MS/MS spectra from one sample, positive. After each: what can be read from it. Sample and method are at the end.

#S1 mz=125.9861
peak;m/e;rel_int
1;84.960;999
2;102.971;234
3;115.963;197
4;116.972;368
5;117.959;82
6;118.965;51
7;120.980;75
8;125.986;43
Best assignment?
Likely inorganic or metal-containing ion. Confidence 0.80. It comes off at 14.7 min.

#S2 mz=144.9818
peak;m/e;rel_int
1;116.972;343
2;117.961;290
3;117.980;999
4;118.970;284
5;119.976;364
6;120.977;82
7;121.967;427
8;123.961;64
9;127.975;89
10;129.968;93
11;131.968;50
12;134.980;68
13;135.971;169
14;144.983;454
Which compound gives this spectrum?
Likely inorganic or metal-containing ion. Confidence 0.80. It comes off at 14.7 min.

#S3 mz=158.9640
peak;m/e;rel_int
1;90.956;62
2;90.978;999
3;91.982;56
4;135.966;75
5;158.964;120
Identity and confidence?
Probably not a sample metabolite as such: salt cluster ion, C2H2O4Na3+. A better scan would help confirm this. Confidence 0.93. It comes off at 14.5 min.

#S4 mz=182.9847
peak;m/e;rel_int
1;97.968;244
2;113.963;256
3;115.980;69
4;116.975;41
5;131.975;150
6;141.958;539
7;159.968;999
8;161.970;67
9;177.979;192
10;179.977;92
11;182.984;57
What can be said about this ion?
Likely inorganic or metal-containing ion. Confidence 0.80. It comes off at 14.8 min.

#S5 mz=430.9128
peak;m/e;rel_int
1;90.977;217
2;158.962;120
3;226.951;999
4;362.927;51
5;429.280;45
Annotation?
Likely inorganic or metal-containing ion. Confidence 0.80. It comes off at 14.6 min.

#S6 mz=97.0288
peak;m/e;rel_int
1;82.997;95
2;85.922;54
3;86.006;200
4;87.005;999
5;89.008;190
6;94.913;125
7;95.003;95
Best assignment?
Best ion formula, uncertain: C5H5O2+. A better scan would help confirm this. Some main peaks are unassigned, so the spectrum may be mixed. It comes off at 14.8 min.

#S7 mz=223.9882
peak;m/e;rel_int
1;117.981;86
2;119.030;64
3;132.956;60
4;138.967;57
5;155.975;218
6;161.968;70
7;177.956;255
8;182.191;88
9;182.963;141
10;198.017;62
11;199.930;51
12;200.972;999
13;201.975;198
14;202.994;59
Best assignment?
Likely inorganic or metal-containing ion. Confidence 0.80. It comes off at 14.6 min.

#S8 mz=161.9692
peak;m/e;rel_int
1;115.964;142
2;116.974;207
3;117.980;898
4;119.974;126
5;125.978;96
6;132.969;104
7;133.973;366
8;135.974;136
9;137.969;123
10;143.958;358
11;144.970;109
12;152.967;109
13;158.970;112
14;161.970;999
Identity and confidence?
Likely inorganic or metal-containing ion. Confidence 0.80. It comes off at 14.7 min.

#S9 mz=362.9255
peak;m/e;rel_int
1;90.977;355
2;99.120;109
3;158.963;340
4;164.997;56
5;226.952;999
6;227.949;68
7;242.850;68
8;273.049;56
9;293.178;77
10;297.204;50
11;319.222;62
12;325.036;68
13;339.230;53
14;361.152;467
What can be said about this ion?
Likely inorganic or metal-containing ion. Confidence 0.80. It comes off at 14.6 min.

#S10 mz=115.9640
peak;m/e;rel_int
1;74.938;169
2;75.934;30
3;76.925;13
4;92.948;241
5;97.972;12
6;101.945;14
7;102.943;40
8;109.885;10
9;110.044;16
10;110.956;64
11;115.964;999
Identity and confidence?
Likely inorganic or metal-containing ion. Confidence 0.80. It comes off at 14.7 min.

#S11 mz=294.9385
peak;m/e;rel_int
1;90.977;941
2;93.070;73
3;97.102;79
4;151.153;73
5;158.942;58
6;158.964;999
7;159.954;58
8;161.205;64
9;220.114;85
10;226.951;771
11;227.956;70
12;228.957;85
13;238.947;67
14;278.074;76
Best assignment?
Probably not a sample metabolite as such: salt cluster ion, C4O4F6Na3+. Confidence 0.97. It comes off at 14.6 min.

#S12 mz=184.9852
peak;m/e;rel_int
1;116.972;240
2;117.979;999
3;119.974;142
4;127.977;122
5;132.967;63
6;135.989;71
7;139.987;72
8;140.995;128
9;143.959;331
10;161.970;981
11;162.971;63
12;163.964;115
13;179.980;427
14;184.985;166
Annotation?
Likely inorganic or metal-containing ion. Confidence 0.80. It comes off at 14.7 min.

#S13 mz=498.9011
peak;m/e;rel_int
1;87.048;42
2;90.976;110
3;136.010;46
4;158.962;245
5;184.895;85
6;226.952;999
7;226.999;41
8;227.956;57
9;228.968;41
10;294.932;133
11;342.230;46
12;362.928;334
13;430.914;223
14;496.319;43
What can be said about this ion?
Likely inorganic or metal-containing ion. Confidence 0.80. It comes off at 14.6 min.

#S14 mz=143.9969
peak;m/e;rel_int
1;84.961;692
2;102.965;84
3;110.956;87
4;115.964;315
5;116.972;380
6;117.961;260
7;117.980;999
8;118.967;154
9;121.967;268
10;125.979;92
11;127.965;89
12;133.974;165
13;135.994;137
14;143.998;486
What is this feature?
Likely inorganic or metal-containing ion. Confidence 0.80. It comes off at 14.7 min.

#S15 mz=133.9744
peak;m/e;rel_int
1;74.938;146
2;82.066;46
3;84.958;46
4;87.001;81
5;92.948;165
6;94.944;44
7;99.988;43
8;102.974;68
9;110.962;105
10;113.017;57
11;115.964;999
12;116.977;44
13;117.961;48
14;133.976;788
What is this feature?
Likely inorganic or metal-containing ion. Confidence 0.80. It comes off at 14.7 min.

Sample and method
Organism or sample type: Mus musculus
Mass spectrometer: maXis
Material: feces
Data set: CalTech murine model autism study
MassIVE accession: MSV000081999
